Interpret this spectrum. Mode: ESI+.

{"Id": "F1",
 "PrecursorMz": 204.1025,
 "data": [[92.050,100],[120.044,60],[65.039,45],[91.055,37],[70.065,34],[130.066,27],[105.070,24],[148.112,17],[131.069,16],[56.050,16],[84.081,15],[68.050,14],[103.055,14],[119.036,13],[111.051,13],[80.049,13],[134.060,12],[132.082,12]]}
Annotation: Best ion formula, uncertain: C12H14NO2+. Confidence 0.81. Collision energy 80.
Annotated peaks: m/z 56.050 C3H6N+ (loss of C9H8O2) | m/z 65.039 C5H5+ (loss of C7H9NO2) | m/z 68.050 C4H6N+ (loss of C8H8O2) | m/z 70.065 C4H8N+ (loss of C8H6O2) | m/z 80.049 C5H6N+ (loss of C7H8O2) | m/z 84.081 C5H10N+ (loss of C7H4O2) | m/z 91.055 C7H7+ (loss of C5H7NO2) | m/z 92.050 C6H6N+ (loss of C6H8O2) | m/z 103.055 C8H7+ (loss of C4H7NO2) | m/z 105.070 C8H9+ (loss of C4H5NO2) | m/z 120.044 C7H6NO+ (loss of C5H8O) | m/z 130.066 C9H8N+ (loss of C3H6O2) | m/z 132.082 C9H10N+ (loss of C3H4O2) | m/z 134.060 C8H8NO+ (loss of C4H6O) | m/z 148.112 C10H14N+ (loss of C2O2)

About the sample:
Organism or sample type: Bacteroides uniformis
Acquired on: Thermo Orbitrap Exploris 480
Run details: strain: strain E6; medium: tryptic soy broth; material: culture supernatant; condition: Control; chromatography: Reversed phase; CORTECS UPLC T3 (50 x 2.1mm, 1.6um); sample source: Human gut bacteria
Title: Fast Targeted Metabolomics for Analyzing Metabolic Diversity of Bacterial Indole Derivatives - gut bacterial cultures
